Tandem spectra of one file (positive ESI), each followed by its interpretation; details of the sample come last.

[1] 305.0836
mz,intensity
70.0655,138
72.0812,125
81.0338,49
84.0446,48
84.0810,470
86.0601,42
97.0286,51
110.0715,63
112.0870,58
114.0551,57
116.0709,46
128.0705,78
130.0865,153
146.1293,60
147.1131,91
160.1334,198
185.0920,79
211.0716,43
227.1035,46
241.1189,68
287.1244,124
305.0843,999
Tentative composition C11H14N4NaO5+. This scan alone may not settle the call. Retention time: 19 s.
Annotated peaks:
70.0655 C4H8N+
72.0812 C4H10N+
81.0338 C5H5O+
84.0446 C4H6NO+
84.0810 C5H10N+
86.0601 C4H8NO+
97.0286 C5H5O2+
110.0715 C5H8N3+
112.0870 C5H10N3+
114.0551 C5H8NO2+
116.0709 C5H10NO2+
128.0705 C6H10NO2+
130.0865 C6H12NO2+
185.0920 C8H13N2O3+
211.0716 C9H11N2O4+
305.0843 C11H14N4NaO5+ (precursor)

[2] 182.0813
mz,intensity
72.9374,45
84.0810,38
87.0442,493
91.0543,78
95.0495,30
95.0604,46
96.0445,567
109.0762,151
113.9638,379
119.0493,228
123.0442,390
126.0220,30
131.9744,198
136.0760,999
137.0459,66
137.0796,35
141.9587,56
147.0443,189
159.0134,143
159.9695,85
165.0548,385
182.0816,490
[M+H]+ of C9H11NO3; best candidate, uncertain: Tyrosine, NC(Cc1ccc(O)cc1)C(=O)O. Retention time: 19 s.
Candidates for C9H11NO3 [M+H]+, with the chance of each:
Tyrosine, NC(Cc1ccc(O)cc1)C(=O)O 0.67
not listed 0.33
Annotated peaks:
87.0442 C4H7O2+
91.0543 C7H7+
96.0445 C5H6NO+
119.0493 C8H7O+
123.0442 C7H7O2+
136.0760 C8H10NO+
147.0443 C9H7O2+
165.0548 C9H9O3+
182.0816 C9H12NO3+ (precursor)

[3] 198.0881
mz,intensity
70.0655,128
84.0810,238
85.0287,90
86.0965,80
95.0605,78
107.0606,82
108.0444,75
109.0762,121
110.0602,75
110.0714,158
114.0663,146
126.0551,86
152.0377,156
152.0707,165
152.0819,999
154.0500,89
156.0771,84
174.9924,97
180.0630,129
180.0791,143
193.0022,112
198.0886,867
[M+H]+ of C8H11N3O3; best candidate, uncertain: N-Acetylhistidine, CC(=O)NC(Cc1cnc[nH]1)C(=O)O. Retention time: 19 s.
Candidates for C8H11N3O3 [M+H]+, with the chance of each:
N-Acetylhistidine, CC(=O)NC(Cc1cnc[nH]1)C(=O)O 0.70
not listed 0.30
Annotated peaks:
70.0655 C4H8N+
84.0810 C5H10N+
85.0287 C4H5O2+
86.0965 C5H12N+
95.0605 C5H7N2+
107.0606 C6H7N2+
108.0444 C6H6NO+
109.0762 C6H9N2+
110.0602 C6H8NO+
110.0714 C5H8N3+
114.0663 C4H8N3O+
126.0551 C6H8NO2+
152.0819 C7H10N3O+
154.0500 C7H8NO3+
156.0771 C6H10N3O2+
198.0886 C8H12N3O3+ (precursor)
